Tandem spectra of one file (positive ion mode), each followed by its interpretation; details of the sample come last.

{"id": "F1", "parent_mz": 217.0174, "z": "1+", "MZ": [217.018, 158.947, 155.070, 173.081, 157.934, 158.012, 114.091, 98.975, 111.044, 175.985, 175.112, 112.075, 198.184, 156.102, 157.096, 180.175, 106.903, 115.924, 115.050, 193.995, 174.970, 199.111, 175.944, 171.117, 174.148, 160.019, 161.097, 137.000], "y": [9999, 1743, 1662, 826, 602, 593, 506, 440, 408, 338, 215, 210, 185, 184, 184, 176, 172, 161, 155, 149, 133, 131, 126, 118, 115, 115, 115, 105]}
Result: Fragments with one fitting formula: 111.044 C6H7O2+. tR 5069 s.

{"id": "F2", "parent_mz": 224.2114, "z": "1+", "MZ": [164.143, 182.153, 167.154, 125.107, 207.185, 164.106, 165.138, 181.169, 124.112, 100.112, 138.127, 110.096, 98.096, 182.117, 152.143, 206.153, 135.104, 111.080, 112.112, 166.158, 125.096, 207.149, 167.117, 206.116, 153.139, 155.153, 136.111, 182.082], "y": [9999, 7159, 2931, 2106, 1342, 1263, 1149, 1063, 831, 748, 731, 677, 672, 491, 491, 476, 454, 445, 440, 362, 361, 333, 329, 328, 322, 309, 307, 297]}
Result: C13H26N3+; most likely C13H25N3 as [M+H]+. No structure assigned. (p = 0.87). tR 5029 s.
Candidates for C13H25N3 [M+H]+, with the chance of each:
CC(C)C1N2CC3(C)CN1CC(C)(C2)C3N 11%
none of these 89%
Peaks:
98.096 C6H12N+
100.112 C6H14N+
110.096 C7H12N+
112.112 C7H14N+
124.112 C8H14N+
125.107 C7H13N2+
138.127 C9H16N+
152.143 C10H18N+
164.143 C11H18N+
165.138 C10H17N2+
167.154 C10H19N2+
181.169 C11H21N2+
207.185 C13H23N2+

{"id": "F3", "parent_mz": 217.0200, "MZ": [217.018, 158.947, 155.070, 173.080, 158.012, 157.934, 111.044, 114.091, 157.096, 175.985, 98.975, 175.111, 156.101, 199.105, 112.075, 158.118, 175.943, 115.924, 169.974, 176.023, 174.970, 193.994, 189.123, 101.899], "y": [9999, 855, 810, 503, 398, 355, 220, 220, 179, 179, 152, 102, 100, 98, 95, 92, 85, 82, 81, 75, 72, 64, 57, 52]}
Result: Unassigned. tR 5003 s.

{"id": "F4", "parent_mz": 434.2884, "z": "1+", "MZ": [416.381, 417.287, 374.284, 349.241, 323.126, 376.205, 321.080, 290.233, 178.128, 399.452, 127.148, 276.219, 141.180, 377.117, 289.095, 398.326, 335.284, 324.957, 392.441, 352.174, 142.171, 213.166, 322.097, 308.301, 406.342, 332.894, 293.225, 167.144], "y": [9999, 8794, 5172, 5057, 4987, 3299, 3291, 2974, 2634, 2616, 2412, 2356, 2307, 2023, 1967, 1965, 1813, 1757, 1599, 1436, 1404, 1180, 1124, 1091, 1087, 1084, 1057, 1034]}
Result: Tentative composition C25H40NO5+. Much of the strong signal is not assigned to this ion. tR 5063 s.

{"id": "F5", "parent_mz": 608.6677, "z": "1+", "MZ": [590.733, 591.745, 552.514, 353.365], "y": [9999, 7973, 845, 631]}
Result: Tentative composition C41H86NO+. tR 5012 s.

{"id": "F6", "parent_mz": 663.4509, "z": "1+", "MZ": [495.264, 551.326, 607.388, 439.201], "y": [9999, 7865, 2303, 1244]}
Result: [M+H]+ of C42H63O4P, probably Tris(2,4-di-tert-butylphenyl)phosphate, CC(C)(C)c1ccc(OP(=O)(Oc2ccc(C(C)(C)C)cc2C(C)(C)C)Oc2ccc(C(C)(C)C)cc2C(C)(C)C)c(C(C)(C)C)c1. Likely class: Organic phosphoric acids and derivatives. (p = 0.80). tR 5013 s.
Candidates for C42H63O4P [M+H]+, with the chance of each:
Tris(2,4-di-tert-butylphenyl)phosphate, CC(C)(C)c1ccc(OP(=O)(Oc2ccc(C(C)(C)C)cc2C(C)(C)C)Oc2ccc(C(C)(C)C)cc2C(C)(C)C)c(C(C)(C)C)c1 80%
tris(3,5-ditert-butylphenyl) phosphate, CC(C)(C)c1cc(OP(=O)(Oc2cc(C(C)(C)C)cc(C(C)(C)C)c2)Oc2cc(C(C)(C)C)cc(C(C)(C)C)c2)cc(C(C)(C)C)c1 4%
none of these 16%
Peaks:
439.201 C26H32O4P+
495.264 C30H40O4P+
551.326 C34H48O4P+
607.388 C38H56O4P+

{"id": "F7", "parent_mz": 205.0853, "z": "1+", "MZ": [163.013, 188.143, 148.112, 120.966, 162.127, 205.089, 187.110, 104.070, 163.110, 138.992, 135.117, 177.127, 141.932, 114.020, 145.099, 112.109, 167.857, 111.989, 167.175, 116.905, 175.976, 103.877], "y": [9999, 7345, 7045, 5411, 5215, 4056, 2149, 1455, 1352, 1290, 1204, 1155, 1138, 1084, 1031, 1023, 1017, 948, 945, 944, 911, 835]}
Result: Unassigned. tR 4984 s.

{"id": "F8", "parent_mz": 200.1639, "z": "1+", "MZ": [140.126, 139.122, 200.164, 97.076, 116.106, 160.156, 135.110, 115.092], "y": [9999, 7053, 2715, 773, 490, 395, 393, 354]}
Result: Tentative composition C11H22NO2+. This scan alone may not settle the call. tR 5063 s.

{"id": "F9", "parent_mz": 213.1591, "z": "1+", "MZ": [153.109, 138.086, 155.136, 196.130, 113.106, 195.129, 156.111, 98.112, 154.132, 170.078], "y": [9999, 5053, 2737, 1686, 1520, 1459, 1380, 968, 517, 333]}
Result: Tentative composition C11H21N2O2+. Much of the strong signal is not assigned to this ion. tR 5045 s.

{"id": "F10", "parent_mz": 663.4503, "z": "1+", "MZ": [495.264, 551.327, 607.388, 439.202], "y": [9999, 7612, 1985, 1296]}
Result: [M+H]+ of C42H63O4P, probably Tris(2,4-di-tert-butylphenyl)phosphate, CC(C)(C)c1ccc(OP(=O)(Oc2ccc(C(C)(C)C)cc2C(C)(C)C)Oc2ccc(C(C)(C)C)cc2C(C)(C)C)c(C(C)(C)C)c1. (p = 0.80). tR 5079 s.
Candidates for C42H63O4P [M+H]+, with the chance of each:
Tris(2,4-di-tert-butylphenyl)phosphate, CC(C)(C)c1ccc(OP(=O)(Oc2ccc(C(C)(C)C)cc2C(C)(C)C)Oc2ccc(C(C)(C)C)cc2C(C)(C)C)c(C(C)(C)C)c1 80%
tris(3,5-ditert-butylphenyl) phosphate, CC(C)(C)c1cc(OP(=O)(Oc2cc(C(C)(C)C)cc(C(C)(C)C)c2)Oc2cc(C(C)(C)C)cc(C(C)(C)C)c2)cc(C(C)(C)C)c1 4%
none of these 16%
Peaks:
439.202 C26H32O4P+
495.264 C30H40O4P+
551.327 C34H48O4P+
607.388 C38H56O4P+

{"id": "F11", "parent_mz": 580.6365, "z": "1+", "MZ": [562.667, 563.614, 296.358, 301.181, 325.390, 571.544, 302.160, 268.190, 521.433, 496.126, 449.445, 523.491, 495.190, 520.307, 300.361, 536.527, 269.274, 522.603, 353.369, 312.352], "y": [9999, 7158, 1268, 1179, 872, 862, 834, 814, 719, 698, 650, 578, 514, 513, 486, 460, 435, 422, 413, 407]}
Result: Tentative composition C39H82NO+. tR 4990 s.

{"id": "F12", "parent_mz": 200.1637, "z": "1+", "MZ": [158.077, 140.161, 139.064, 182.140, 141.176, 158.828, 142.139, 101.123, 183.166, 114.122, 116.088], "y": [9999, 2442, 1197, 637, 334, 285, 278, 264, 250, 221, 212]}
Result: Tentative composition C11H22NO2+. Much of the strong signal is not assigned to this ion. tR 4999 s.

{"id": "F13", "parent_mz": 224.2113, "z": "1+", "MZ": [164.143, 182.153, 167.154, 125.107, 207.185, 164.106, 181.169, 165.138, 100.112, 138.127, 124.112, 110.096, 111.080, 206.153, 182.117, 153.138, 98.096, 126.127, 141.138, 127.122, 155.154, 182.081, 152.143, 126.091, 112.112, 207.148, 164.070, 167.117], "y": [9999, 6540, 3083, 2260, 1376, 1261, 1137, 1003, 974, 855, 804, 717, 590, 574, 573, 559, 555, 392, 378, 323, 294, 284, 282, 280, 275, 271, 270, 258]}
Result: C13H26N3+; most likely C13H25N3 as [M+H]+. No structure assigned. (p = 0.87). tR 4965 s.
Candidates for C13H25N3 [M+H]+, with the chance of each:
CC(C)C1N2CC3(C)CN1CC(C)(C2)C3N 11%
none of these 89%
Peaks:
98.096 C6H12N+
100.112 C6H14N+
110.096 C7H12N+
124.112 C8H14N+
125.107 C7H13N2+
138.127 C9H16N+
153.138 C9H17N2+
164.143 C11H18N+
165.138 C10H17N2+
167.154 C10H19N2+
181.169 C11H21N2+
207.185 C13H23N2+

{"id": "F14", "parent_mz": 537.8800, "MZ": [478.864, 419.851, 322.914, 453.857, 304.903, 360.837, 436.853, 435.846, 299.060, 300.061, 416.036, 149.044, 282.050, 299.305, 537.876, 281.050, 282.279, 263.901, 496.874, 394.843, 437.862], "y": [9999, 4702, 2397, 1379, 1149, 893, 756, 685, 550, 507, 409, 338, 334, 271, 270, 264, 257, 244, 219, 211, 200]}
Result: Likely inorganic or metal-containing ion. (p = 0.80). tR 5002 s.

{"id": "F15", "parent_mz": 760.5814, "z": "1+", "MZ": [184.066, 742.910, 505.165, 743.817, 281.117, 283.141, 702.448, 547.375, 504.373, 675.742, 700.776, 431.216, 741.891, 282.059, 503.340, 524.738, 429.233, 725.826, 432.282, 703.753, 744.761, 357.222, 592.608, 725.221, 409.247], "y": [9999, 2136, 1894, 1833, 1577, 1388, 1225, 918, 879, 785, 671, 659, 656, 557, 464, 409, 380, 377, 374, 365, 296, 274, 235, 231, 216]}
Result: Tentative composition C42H83NO8P+. tR 5007 s.

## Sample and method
Organism or sample type: Homo sapiens
Mass spectrometer: LTQ Orbitrap Velos
Sample: extract: MPLEx chloroform/methanol, organic phase; method: lipidomics, positive mode, LTQ Orbitrap Velos, HSS T3 column; material: primary human airway epithelial cells; treatment: mock infection; time: 12 h
Data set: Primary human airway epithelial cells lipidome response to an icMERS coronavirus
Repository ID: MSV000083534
